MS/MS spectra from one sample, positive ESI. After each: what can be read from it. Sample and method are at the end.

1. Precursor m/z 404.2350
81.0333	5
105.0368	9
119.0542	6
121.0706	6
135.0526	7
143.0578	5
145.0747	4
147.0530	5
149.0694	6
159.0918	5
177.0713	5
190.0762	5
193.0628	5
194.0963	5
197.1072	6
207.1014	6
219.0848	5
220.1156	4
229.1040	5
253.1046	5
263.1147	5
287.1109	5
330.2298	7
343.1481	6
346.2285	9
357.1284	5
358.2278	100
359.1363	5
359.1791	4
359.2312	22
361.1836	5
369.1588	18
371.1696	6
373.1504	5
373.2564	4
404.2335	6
Tentative formulas, best first: C25H30N3O2+, score 0.11. Neutral losses: CH2O2 to 358.2278. Retention time: 72 s.

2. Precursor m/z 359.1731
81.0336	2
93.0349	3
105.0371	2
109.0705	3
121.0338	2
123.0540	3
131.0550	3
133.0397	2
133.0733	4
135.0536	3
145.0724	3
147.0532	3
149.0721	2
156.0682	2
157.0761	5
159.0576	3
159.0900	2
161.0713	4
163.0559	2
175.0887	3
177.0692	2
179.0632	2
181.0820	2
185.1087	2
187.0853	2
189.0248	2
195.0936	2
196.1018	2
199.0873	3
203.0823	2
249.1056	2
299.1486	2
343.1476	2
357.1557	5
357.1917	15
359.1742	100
By mass alone: 157.0761 C10H9N2+, 81.0336 C5H5O+. Retention time: 88 s.

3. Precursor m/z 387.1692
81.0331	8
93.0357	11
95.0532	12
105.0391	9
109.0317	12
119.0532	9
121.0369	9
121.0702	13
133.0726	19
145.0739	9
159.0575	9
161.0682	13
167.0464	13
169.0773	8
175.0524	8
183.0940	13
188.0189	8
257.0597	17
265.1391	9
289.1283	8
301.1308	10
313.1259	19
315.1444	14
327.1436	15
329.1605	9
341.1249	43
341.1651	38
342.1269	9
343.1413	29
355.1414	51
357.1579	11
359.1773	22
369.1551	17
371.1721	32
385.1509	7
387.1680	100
Neutral losses: CH2O to 357.1579, CH4O to 355.1414. Retention time: 70 s.

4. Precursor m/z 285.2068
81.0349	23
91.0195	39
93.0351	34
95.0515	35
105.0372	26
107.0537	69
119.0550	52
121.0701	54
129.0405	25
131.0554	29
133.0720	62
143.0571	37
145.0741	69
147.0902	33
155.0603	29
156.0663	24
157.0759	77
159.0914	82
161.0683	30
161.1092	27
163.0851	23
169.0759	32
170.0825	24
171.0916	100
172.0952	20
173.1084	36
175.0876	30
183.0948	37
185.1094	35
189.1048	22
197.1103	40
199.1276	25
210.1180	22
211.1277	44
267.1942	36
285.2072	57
By mass alone: 157.0759 C10H9N2+. Retention time: 83 s.

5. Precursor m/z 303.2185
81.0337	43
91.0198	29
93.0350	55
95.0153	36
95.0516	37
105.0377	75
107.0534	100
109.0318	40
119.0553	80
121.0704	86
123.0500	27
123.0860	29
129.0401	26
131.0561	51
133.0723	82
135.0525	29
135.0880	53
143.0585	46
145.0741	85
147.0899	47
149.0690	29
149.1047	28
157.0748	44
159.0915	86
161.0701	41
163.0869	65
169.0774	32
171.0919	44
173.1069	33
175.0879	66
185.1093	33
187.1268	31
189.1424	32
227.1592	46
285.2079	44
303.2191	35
Neutral losses: H2O to 285.2079. By mass alone: 81.0337 C5H5O+. Retention time: 76 s.

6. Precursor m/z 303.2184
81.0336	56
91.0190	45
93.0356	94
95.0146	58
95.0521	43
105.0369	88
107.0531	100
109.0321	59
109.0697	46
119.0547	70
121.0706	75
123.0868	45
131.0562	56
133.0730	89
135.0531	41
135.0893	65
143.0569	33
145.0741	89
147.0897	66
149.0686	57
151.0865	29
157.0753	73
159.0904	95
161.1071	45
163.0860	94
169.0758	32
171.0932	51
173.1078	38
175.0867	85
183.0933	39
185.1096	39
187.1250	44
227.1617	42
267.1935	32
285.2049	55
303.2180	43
By mass alone: 161.1071 C10H13N2+, 151.0865 C8H11N2O+, 81.0336 C5H5O+. Retention time: 83 s.

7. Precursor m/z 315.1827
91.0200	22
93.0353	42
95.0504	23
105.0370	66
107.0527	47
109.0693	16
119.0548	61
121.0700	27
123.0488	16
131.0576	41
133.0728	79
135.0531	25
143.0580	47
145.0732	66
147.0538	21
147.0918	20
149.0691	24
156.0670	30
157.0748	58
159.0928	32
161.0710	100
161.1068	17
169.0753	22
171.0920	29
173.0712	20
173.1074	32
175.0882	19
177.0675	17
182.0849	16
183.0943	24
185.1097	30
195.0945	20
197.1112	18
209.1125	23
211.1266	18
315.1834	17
By mass alone: 161.1068 C10H13N2+. Retention time: 89 s.

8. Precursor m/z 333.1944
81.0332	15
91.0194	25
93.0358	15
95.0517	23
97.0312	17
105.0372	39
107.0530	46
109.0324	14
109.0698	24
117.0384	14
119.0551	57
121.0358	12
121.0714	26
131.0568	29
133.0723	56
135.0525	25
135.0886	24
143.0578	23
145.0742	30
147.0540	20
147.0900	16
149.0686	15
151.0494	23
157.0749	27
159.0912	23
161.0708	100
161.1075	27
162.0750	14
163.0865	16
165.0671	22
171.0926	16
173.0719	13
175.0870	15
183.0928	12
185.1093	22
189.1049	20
By mass alone: 161.1075 C10H13N2+, 81.0332 C5H5O+. Retention time: 89 s.

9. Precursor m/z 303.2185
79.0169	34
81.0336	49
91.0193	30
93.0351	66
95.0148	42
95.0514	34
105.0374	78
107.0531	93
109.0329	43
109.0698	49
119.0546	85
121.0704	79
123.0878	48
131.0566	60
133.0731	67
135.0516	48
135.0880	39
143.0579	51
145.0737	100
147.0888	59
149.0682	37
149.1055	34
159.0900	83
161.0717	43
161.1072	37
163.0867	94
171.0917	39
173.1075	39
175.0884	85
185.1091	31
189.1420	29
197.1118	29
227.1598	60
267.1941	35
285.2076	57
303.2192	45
Neutral losses: H2O to 285.2076. By mass alone: 161.1072 C10H13N2+, 81.0336 C5H5O+. Retention time: 81 s.

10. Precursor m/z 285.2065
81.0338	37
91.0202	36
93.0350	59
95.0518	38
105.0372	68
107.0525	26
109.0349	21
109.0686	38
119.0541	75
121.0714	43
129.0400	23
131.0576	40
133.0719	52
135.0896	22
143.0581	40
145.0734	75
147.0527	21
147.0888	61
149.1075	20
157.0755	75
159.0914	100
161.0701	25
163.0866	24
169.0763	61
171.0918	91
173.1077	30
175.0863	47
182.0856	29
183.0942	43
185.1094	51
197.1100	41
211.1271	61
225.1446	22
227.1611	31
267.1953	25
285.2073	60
Neutral losses: H2O to 267.1953. By mass alone: 157.0755 C10H9N2+, 149.1075 C9H13N2+, 81.0338 C5H5O+. Retention time: 84 s.

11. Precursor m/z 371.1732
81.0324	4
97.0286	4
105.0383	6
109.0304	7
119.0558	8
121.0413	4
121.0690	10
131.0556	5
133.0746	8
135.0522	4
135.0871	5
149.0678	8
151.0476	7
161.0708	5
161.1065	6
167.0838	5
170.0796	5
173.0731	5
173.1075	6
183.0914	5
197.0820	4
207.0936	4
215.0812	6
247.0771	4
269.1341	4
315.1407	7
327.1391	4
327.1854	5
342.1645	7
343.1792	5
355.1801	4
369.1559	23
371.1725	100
By mass alone: 97.0286 C5H5O2+. Retention time: 70 s.

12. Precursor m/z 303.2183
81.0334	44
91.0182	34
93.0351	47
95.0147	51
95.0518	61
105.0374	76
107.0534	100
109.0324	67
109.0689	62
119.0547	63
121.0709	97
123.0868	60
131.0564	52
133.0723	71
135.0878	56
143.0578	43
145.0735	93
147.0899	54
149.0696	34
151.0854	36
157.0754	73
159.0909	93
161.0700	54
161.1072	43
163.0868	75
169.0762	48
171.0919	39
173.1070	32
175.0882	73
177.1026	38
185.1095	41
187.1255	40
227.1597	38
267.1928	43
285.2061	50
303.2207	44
Neutral losses: H2O to 285.2061. By mass alone: 161.1072 C10H13N2+, 81.0334 C5H5O+. Retention time: 79 s.

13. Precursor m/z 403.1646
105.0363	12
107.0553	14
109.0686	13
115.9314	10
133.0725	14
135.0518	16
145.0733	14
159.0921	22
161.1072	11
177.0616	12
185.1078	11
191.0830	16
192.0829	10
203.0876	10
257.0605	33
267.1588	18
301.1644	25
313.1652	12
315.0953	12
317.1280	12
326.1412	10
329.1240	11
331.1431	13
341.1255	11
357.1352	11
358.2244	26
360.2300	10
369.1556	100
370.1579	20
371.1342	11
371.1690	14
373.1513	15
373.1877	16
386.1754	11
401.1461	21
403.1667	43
By mass alone: 161.1072 C10H13N2+. Retention time: 76 s.

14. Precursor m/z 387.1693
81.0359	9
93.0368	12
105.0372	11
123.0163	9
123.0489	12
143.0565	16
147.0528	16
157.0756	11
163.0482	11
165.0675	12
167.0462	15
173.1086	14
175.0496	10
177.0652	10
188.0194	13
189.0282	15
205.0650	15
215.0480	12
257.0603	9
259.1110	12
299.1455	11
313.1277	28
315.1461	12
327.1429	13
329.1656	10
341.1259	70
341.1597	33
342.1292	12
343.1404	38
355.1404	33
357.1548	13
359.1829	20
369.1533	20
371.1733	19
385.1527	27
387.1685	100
Neutral losses: C2H6O to 341.1259. By mass alone: 157.0756 C10H9N2+. Retention time: 71 s.

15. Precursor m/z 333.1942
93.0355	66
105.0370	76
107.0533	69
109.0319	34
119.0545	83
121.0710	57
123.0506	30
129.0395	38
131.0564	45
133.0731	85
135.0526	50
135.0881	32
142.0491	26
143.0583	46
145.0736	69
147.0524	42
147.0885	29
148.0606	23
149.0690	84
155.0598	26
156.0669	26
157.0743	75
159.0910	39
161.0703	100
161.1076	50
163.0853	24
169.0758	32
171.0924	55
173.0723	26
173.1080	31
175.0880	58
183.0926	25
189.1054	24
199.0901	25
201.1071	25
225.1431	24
By mass alone: 161.1076 C10H13N2+. Retention time: 83 s.

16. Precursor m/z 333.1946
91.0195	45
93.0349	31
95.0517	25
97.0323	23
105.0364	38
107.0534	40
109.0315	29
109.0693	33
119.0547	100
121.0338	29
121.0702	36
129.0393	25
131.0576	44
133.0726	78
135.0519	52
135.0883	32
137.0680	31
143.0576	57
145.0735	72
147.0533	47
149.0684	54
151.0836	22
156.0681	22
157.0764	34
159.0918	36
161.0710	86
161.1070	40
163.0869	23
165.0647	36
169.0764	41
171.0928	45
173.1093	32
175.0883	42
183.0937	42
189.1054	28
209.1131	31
By mass alone: 161.1070 C10H13N2+, 157.0764 C10H9N2+. Retention time: 84 s.

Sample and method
Sample origin: Sarcophyton glaucum
Instrument: maXis
Preparation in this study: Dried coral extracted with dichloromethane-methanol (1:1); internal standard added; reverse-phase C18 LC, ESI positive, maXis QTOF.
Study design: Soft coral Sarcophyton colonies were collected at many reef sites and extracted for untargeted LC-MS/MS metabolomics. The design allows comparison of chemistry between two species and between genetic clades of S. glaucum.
Sample metadata: latitude and longitude as deposited: 7.08 N, 134.26 E; material: soft coral tissue, dried; genotype: clade D; extract: dichloromethane-methanol (1:1); method: C18 reverse phase, ESI positive, maXis
Data set: Sarcophyton coral samples from Palau
